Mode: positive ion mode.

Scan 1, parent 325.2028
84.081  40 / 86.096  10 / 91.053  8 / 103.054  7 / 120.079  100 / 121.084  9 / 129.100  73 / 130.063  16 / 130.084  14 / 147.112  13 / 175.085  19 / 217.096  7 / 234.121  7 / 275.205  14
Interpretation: Low-mass fragments fit 86.096 C5H12N+, 84.081 C5H10N+. Commonly read as 84.081 (lysine or pipecolate immonium), though other structures fit. tR 1.0 min.

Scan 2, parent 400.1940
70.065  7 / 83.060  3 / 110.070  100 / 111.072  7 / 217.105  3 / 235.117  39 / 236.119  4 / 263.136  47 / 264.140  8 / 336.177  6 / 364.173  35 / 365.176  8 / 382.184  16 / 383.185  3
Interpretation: Losses from the precursor: H2O to 382.184, 2 H2O to 364.173. Low-mass fragments fit 70.065 C4H8N+. tR 1.0 min.

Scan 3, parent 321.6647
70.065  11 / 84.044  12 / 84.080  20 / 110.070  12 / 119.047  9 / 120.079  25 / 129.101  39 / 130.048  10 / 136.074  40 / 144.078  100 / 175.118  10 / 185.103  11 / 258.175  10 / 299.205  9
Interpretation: Low-mass fragments fit 84.080 C5H10N+, 70.065 C4H8N+. Commonly read as 84.080 (lysine or pipecolate immonium), though other structures fit. tR 1.1 min.

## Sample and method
Source: Mus musculus
MS platform: impact
Method: C18 RP-UHPLC, Bruker Maxis Impact, positive mode LC-MS/MS
